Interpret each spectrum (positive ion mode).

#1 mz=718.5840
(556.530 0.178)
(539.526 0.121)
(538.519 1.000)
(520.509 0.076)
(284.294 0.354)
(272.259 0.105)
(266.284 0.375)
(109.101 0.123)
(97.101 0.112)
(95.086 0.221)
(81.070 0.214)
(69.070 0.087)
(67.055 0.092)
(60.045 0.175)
A weak lead: HexCer 34:0;O3, C40H79NO9, [M+H]+. Eluted at 410 s.
Annotated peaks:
  556.530: C34H70NO4+
  538.519: C34H68NO3+
  520.509: C34H66NO2+
  284.294: C18H38NO+
  272.259: C16H34NO2+
  266.284: C18H36N+
  109.101: C8H13+
  97.101: C7H13+
  95.086: C7H11+
  81.070: C6H9+
  69.070: C5H9+
  67.055: C5H7+
  60.045: C2H6NO+

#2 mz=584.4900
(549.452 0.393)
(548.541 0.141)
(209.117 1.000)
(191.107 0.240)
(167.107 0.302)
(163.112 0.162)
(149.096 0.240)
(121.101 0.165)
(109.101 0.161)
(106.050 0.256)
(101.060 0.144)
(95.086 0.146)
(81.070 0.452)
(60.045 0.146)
Mass differences fit H2O + NH3 to 549.452. Fragments with one fitting formula: 109.101 C8H13+, 106.050 C3H8NO3+, 95.086 C7H11+, 81.070 C6H9+, 60.045 C2H6NO+. Tentative formulas, best first: C34H66NO6+ (score 0.37, explains 96%). Eluted at 411 s.

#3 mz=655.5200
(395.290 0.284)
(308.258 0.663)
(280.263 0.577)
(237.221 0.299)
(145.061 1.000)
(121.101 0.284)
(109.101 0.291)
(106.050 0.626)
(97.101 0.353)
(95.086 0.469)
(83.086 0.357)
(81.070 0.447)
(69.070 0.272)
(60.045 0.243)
C37H71N2O7+; most likely C37H70N2O7 as [M+H]+. No structure assigned. Eluted at 411 s.
Possible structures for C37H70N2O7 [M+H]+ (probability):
  CC(C)CCCCCCCCCCCC(=O)OC(CCCCCCCCCCCC(C)C)CC(=O)NCC(=O)NC(CO)C(=O)O, p=0.30
  NAGlySer 15:0/17:0, CCCCCCCCCCCCCCC(=O)OC(CCCCCCCC)CCCCCCCC(=O)NCC(=O)NC(CO)C(=O)O, p=0.03
  other, p=0.67
Annotated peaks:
  395.290: C22H39N2O4+
  308.258: C19H34NO2+
  280.263: C18H34NO+
  237.221: C16H29O+
  145.061: C5H9N2O3+
  109.101: C8H13+
  106.050: C3H8NO3+
  97.101: C7H13+
  95.086: C7H11+
  83.086: C6H11+
  81.070: C6H9+
  69.070: C5H9+
  60.045: C2H6NO+

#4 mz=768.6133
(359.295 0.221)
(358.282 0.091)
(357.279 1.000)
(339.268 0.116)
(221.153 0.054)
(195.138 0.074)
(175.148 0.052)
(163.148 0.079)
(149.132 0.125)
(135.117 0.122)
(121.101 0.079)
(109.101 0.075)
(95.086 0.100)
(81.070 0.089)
Tentatively CC(CCC(=O)O)C1CCC2C3CCC4CC(OC(=O)CCC(C)C5CCC6C7C(O)CC8CC(O)CCC8(C)C7CCC56C)CCC4(C)C3CCC12C or a related isomer (C48H78O6, [M+NH4]+). Eluted at 412 s.
Possible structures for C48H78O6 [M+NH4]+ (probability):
  CC(CCC(=O)O)C1CCC2C3CCC4CC(OC(=O)CCC(C)C5CCC6C7C(O)CC8CC(O)CCC8(C)C7CCC56C)CCC4(C)C3CCC12C, p=0.06
  CC(CCC(=O)O)C1CCC2C3CCC4CC(OC(=O)CCC(C)C5CCC6C7CC(O)C8CC(O)CCC8(C)C7CCC56C)CCC4(C)C3CCC12C, p=0.05
  CC(CCC(=O)OC1CCC2(C)C(C1)CC(O)C1C2CCC2(C)C(C(C)CCC(=O)O)CCC12)C1CCC2C3C(O)CC4CCCCC4(C)C3CCC12C, p=0.04
  other, p=0.85
Annotated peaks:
  359.295: C24H39O2+
  357.279: C24H37O2+
  339.268: C24H35O+
  221.153: C14H21O2+
  195.138: C12H19O2+
  175.148: C13H19+
  163.148: C12H19+
  149.132: C11H17+
  109.101: C8H13+
  95.086: C7H11+
  81.070: C6H9+

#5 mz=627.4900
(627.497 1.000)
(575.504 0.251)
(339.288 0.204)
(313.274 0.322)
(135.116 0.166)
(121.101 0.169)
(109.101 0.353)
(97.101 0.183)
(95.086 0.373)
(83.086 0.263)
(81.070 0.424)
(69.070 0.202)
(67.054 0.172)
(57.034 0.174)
Best ion formula, uncertain: C38H68NaO5+. Eluted at 413 s.
Annotated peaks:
  627.497: C38H68NaO5+ (precursor)
  313.274: C19H37O3+
  109.101: C8H13+
  97.101: C7H13+
  95.086: C7H11+
  83.086: C6H11+
  81.070: C6H9+
  69.070: C5H9+
  67.054: C5H7+
  57.034: C3H5O+

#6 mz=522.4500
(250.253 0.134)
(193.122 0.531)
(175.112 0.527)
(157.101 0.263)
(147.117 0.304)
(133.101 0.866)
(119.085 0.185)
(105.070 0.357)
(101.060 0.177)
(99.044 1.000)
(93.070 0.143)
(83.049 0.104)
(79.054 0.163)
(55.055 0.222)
Tentative formulas, best first: C32H60NO4+ (score 0.75, explains 97%). Under C32H60NO4+: fragments: 250.253 C17H32N+, 193.122 C12H17O2+, 175.112 C12H15O+, 157.101 C12H13+, 147.117 C11H15+, 119.085 C9H11+, 105.070 C8H9+, 101.060 C5H9O2+, 99.044 C5H7O2+, 93.070 C7H9+, 83.049 C5H7O+, 79.054 C6H7+, 55.055 C4H7+. Eluted at 415 s.

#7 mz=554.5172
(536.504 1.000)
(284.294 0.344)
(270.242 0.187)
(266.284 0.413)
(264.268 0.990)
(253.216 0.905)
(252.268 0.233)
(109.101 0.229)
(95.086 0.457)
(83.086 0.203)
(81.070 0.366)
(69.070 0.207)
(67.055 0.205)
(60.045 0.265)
Best ion formula, uncertain: C34H68NO4+. A better scan would help confirm this. Eluted at 416 s.
Annotated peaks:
  536.504: C34H66NO3+
  284.294: C18H38NO+
  270.242: C16H32NO2+
  266.284: C18H36N+
  264.268: C18H34N+
  253.216: C16H29O2+
  252.268: C17H34N+
  109.101: C8H13+
  95.086: C7H11+
  83.086: C6H11+
  81.070: C6H9+
  69.070: C5H9+
  67.055: C5H7+
  60.045: C2H6NO+

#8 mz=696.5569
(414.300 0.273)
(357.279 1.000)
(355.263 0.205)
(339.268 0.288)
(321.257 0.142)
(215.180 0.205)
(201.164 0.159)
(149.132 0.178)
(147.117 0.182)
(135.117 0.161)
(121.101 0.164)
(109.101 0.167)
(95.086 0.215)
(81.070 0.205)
Fragments with one fitting formula: 149.132 C11H17+, 147.117 C11H15+, 109.101 C8H13+, 95.086 C7H11+, 81.070 C6H9+. Tentative formulas, best first: C44H74NO5+ (score 0.33, explains 100%). Eluted at 416 s.

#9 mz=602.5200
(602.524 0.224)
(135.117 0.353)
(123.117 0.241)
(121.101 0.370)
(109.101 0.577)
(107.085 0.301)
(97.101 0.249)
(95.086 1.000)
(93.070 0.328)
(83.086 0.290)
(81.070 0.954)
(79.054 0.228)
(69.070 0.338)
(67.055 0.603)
Fragments with one fitting formula: 123.117 C9H15+, 109.101 C8H13+, 107.085 C8H11+, 97.101 C7H13+, 95.086 C7H11+, 93.070 C7H9+, 83.086 C6H11+, 81.070 C6H9+, 79.054 C6H7+, 69.070 C5H9+, 67.055 C5H7+. Tentative formulas, best first: C37H68N3O3+ (score 0.37, explains 100%). Eluted at 416 s.

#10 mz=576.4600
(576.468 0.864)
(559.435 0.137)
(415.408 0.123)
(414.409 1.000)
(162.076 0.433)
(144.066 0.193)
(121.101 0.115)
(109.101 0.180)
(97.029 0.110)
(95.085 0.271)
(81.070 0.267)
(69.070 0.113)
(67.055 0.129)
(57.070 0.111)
Mass differences fit NH3 to 559.435, C6H10O5 to 414.409. Tentative formulas, best first: C35H62NO5+ (score 0.88, explains 96%). Under C35H62NO5+: peaks explained: 559.435 C35H59O5+, 414.409 C29H52N+, 162.076 C6H12NO4+, 144.066 C6H10NO3+, 109.101 C8H13+, 97.029 C5H5O2+, 95.085 C7H11+, 81.070 C6H9+, 69.070 C5H9+, 67.055 C5H7+, 57.070 C4H9+. Eluted at 417 s.

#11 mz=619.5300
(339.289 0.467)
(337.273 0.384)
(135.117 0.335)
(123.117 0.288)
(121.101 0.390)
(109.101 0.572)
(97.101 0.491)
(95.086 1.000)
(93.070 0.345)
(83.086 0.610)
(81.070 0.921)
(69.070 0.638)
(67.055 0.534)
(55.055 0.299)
C39H71O5+; most likely C39H70O5 as [M+H]+. No structure assigned. Eluted at 418 s.
Annotated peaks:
  339.289: C21H39O3+
  337.273: C21H37O3+
  123.117: C9H15+
  109.101: C8H13+
  97.101: C7H13+
  95.086: C7H11+
  93.070: C7H9+
  83.086: C6H11+
  81.070: C6H9+
  69.070: C5H9+
  67.055: C5H7+
  55.055: C4H7+

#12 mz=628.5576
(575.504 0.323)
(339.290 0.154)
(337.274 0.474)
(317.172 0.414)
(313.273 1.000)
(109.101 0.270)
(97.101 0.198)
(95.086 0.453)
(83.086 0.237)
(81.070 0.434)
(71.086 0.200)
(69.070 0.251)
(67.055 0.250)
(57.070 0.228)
Fragments with one fitting formula: 109.101 C8H13+, 97.101 C7H13+, 95.086 C7H11+, 83.086 C6H11+, 81.070 C6H9+, 71.086 C5H11+, 69.070 C5H9+, 67.055 C5H7+, 57.070 C4H9+. Eluted at 418 s.

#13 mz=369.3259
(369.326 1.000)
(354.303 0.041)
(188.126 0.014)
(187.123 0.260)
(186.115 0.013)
Best ion formula, uncertain: C25H41N2+. Eluted at 419 s.
Annotated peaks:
  369.326: C25H41N2+ (precursor)
  354.303: C24H38N2+•
  187.123: C12H15N2+

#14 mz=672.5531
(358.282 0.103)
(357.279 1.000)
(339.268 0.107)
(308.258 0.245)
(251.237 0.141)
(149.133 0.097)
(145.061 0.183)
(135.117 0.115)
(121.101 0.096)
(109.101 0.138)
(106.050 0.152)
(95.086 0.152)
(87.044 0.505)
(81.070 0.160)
C37H74N3O7+; most likely C37H70N2O7 as [M+NH4]+. No structure assigned. A better scan would help confirm this. Eluted at 421 s.
Possible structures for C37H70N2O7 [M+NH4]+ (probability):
  CC(C)CCCCCCCCCCCC(=O)OC(CCCCCCCCCCCC(C)C)CC(=O)NCC(=O)NC(CO)C(=O)O, p=0.22
  other, p=0.78
Annotated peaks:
  357.279: C24H37O2+
  339.268: C24H35O+
  308.258: C19H34NO2+
  251.237: C17H31O+
  149.133: C11H17+
  145.061: C5H9N2O3+
  109.101: C8H13+
  106.050: C3H8NO3+
  95.086: C7H11+
  87.044: C4H7O2+
  81.070: C6H9+

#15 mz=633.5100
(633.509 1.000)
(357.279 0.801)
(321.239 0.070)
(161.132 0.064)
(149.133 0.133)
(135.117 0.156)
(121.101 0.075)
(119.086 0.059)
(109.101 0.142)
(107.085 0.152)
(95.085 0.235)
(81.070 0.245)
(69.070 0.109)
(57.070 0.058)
Tentative formulas, best first: C39H69O6+ (score 0.54, explains 92%). The first would be C39H68O6 as [M+H]+. Under C39H69O6+: peaks explained: 357.279 C24H37O2+, 161.132 C12H17+, 149.133 C11H17+, 119.086 C9H11+, 109.101 C8H13+, 107.085 C8H11+, 95.085 C7H11+, 81.070 C6H9+, 69.070 C5H9+, 57.070 C4H9+. Eluted at 421 s.

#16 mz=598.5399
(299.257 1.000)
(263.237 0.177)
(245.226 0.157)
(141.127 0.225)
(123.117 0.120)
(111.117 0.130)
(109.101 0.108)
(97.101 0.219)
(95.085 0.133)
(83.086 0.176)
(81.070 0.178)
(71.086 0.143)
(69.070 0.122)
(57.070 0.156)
C36H72NO5+; most likely C36H68O5 as [M+NH4]+. No structure assigned. Eluted at 421 s.
Annotated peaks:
  299.257: C18H35O3+
  263.237: C18H31O+
  245.226: C18H29+
  141.127: C9H17O+
  123.117: C9H15+
  111.117: C8H15+
  109.101: C8H13+
  97.101: C7H13+
  95.085: C7H11+
  83.086: C6H11+
  81.070: C6H9+
  71.086: C5H11+
  69.070: C5H9+
  57.070: C4H9+

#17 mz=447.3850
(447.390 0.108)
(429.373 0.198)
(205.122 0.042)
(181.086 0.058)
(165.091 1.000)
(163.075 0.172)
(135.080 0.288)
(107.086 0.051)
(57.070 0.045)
Tentatively Tocopherylquinone, CC1=C(C)C(=O)C(CCC(C)(O)CCCC(C)CCCC(C)CCCC(C)C)=C(C)C1=O or a related isomer (C29H50O3, [M+H]+). Eluted at 422 s.
Possible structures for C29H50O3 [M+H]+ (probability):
  Tocopherylquinone, CC1=C(C)C(=O)C(CCC(C)(O)CCCC(C)CCCC(C)CCCC(C)C)=C(C)C1=O, p=0.51
  CC1=C(C)C(=O)C2(CCC(C)CCCC(C)CCCC(C)CCCC(C)C)OC2(C)C1=O, p=0.06
  CC1=C(C)C2=C(CCC(C)(CCCC(C)CCCC(C)CCCC(C)C)O2)C(C)(O)C1=O, p=0.06
  Cc1c(O)c(C)c2c(c1CO)OC(C)(CCCC(C)CCCC(C)CCCC(C)C)CC2, p=0.05
  CC1=C(C)C(C)(O)C(=O)C2=C1OC(C)(CCCC(C)CCCC(C)CCCC(C)C)CC2, p=0.04
  other, p=0.28
Annotated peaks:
  429.373: C29H49O2+
  205.122: C13H17O2+
  181.086: C10H13O3+
  165.091: C10H13O2+
  163.075: C10H11O2+
  135.080: C9H11O+
  107.086: C8H11+
  57.070: C4H9+

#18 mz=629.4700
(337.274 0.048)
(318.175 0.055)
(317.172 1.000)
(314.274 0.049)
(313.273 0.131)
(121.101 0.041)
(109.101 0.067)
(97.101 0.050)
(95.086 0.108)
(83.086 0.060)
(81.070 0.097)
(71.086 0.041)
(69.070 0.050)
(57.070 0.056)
Best ion formula, uncertain: C37H66NaO6+. This ion alone may not settle the call. Eluted at 423 s.
Annotated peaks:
  317.172: C17H26NaO4+
  313.273: C19H37O3+
  109.101: C8H13+
  97.101: C7H13+
  95.086: C7H11+
  83.086: C6H11+
  81.070: C6H9+
  71.086: C5H11+
  69.070: C5H9+
  57.070: C4H9+

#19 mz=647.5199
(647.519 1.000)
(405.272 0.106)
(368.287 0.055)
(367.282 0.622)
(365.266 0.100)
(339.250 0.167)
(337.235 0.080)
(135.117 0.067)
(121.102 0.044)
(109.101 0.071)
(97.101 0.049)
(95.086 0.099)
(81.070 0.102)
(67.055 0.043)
Fragments with one fitting formula: 109.101 C8H13+, 97.101 C7H13+, 95.086 C7H11+, 81.070 C6H9+, 67.055 C5H7+. Tentative formulas, best first: C35H71N2O8+ (score 0.31, explains 93%). Eluted at 424 s.

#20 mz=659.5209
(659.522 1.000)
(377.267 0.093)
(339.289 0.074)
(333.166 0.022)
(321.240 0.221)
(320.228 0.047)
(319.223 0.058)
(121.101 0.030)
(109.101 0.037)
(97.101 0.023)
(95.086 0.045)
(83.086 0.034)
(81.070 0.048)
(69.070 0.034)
C39H72NaO6+; most likely C39H72O6 as [M+Na]+. No structure assigned. Eluted at 425 s.
Possible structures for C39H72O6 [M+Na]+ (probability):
  CCCCCCC(O)CC=CCCCCCCCC(=O)OCCCOC(=O)CCCCCCCC=CCC(O)CCCCCC, p=0.06
  other, p=0.94
Annotated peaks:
  659.522: C39H72NaO6+ (precursor)
  321.240: C18H34NaO3+
  319.223: C18H32NaO3+
  109.101: C8H13+
  97.101: C7H13+
  95.086: C7H11+
  83.086: C6H11+
  81.070: C6H9+
  69.070: C5H9+

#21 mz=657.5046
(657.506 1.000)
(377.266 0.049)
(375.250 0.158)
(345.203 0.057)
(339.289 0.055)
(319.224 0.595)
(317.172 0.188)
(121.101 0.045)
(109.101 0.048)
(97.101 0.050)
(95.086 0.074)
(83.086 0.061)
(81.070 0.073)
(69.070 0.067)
Best ion formula, uncertain: C39H70NaO6+. Eluted at 427 s.
Annotated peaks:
  657.506: C39H70NaO6+ (precursor)
  345.203: C19H30NaO4+
  319.224: C18H32NaO3+
  317.172: C17H26NaO4+
  109.101: C8H13+
  97.101: C7H13+
  95.086: C7H11+
  83.086: C6H11+
  81.070: C6H9+
  69.070: C5H9+

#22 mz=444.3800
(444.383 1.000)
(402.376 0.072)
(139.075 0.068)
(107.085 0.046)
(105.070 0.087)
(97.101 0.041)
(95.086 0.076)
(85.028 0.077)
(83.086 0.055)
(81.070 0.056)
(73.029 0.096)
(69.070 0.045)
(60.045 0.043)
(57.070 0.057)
Fragments with one fitting formula: 107.085 C8H11+, 105.070 C8H9+, 97.101 C7H13+, 95.086 C7H11+, 85.028 C4H5O2+, 83.086 C6H11+, 81.070 C6H9+, 73.029 C3H5O2+, 69.070 C5H9+, 60.045 C2H6NO+, 57.070 C4H9+. Eluted at 429 s.

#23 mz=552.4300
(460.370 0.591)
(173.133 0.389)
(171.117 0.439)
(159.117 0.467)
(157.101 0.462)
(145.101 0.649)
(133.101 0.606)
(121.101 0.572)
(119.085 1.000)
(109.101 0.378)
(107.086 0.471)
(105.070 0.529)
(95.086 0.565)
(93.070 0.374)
Fragments with one fitting formula: 173.133 C13H17+, 171.117 C13H15+, 159.117 C12H15+, 157.101 C12H13+, 145.101 C11H13+, 119.085 C9H11+, 109.101 C8H13+, 107.086 C8H11+, 105.070 C8H9+, 95.086 C7H11+, 93.070 C7H9+. Eluted at 429 s.

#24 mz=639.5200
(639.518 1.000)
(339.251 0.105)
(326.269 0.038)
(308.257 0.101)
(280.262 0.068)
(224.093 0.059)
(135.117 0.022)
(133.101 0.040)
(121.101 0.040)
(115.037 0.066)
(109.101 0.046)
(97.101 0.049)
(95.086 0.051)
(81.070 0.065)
Fragments with one fitting formula: 109.101 C8H13+, 97.101 C7H13+, 95.086 C7H11+, 81.070 C6H9+. Eluted at 432 s.

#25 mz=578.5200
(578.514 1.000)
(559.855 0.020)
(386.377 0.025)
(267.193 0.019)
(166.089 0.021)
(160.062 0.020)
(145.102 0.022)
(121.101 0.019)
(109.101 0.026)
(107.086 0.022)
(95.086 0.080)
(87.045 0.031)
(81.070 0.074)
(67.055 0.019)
Fragments with one fitting formula: 145.102 C11H13+, 109.101 C8H13+, 107.086 C8H11+, 95.086 C7H11+, 87.045 C4H7O2+, 81.070 C6H9+, 67.055 C5H7+. Eluted at 433 s.

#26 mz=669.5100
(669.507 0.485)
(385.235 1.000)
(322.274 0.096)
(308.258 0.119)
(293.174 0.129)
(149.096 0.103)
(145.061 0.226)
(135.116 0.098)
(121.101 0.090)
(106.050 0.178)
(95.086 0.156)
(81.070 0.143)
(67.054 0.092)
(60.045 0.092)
Fragments with one fitting formula: 106.050 C3H8NO3+, 95.086 C7H11+, 81.070 C6H9+, 67.054 C5H7+, 60.045 C2H6NO+. Eluted at 434 s.

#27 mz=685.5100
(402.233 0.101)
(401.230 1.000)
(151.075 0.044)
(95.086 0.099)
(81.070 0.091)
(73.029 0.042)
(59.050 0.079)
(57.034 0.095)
Fragments with one fitting formula: 95.086 C7H11+, 81.070 C6H9+, 59.050 C3H7O+, 57.034 C3H5O+. Tentative formulas, best first: C36H69N4O8+ (score 0.09, explains 94%). Eluted at 435 s.

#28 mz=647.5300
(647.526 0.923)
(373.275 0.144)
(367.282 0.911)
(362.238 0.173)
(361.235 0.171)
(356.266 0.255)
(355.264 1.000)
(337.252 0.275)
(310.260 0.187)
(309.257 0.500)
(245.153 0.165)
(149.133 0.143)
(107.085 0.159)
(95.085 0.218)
Fragments with one fitting formula: 149.133 C11H17+, 107.085 C8H11+, 95.085 C7H11+. Eluted at 435 s.

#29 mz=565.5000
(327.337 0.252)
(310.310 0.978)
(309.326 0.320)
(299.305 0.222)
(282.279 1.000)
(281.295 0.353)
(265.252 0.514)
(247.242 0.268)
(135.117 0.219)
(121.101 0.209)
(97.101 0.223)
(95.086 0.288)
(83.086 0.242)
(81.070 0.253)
Fragments with one fitting formula: 97.101 C7H13+, 95.086 C7H11+, 83.086 C6H11+, 81.070 C6H9+. Eluted at 436 s.

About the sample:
Species: Homo sapiens
Acquired on: Q Exactive
Method: C18 positive ESI, Q Exactive
Clinical group: healthy
Material: feces
Extract: ethanol-water (9:1)
Title: Amerindians UrbanizationGradient
Accession: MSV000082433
